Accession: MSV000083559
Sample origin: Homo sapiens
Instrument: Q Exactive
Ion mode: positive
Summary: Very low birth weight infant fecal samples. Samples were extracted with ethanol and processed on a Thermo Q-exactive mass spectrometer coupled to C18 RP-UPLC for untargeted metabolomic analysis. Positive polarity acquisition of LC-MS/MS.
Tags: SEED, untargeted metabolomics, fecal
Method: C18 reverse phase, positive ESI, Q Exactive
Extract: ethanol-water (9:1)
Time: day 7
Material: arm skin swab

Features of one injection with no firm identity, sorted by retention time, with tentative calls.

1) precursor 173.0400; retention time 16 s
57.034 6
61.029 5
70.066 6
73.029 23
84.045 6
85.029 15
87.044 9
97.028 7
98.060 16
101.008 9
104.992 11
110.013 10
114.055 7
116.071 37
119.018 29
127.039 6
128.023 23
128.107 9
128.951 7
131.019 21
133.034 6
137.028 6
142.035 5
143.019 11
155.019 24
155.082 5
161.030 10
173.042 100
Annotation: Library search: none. No formula scored well. By mass alone: 87.044 C4H7O2+, 85.029 C4H5O2+, 73.029 C3H5O2+.

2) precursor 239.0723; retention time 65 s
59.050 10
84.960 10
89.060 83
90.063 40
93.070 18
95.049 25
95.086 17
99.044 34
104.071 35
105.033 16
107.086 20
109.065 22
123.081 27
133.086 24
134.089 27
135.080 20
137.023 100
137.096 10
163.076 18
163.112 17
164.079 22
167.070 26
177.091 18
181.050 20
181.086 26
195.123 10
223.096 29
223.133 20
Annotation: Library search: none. No formula scored well. By mass alone: 123.081 C8H11O+, 99.044 C5H7O2+, 89.060 C4H9O2+. Possible markers: 89.060 (polyethylene glycol unit).

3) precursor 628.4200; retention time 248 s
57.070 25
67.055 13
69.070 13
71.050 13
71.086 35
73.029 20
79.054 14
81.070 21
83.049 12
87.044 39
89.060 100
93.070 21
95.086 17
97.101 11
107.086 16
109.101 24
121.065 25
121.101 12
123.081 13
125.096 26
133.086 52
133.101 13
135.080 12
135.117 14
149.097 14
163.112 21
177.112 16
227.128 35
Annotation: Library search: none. No formula scored well. By mass alone: 133.086 C6H13O3+, 89.060 C4H9O2+, 87.044 C4H7O2+. Possible markers: 133.086 (polyethylene glycol unit), 89.060 (polyethylene glycol unit).

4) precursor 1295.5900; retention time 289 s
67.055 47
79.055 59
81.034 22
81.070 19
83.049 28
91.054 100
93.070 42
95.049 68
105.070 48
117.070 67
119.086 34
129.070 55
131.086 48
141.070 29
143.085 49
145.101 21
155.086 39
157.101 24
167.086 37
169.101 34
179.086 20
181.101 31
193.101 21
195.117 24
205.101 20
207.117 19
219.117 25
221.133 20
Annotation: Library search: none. No formula scored well. By mass alone: 117.070 C9H9+, 95.049 C6H7O+, 91.054 C7H7+. Possible markers: 91.054 (benzyl or tropylium).
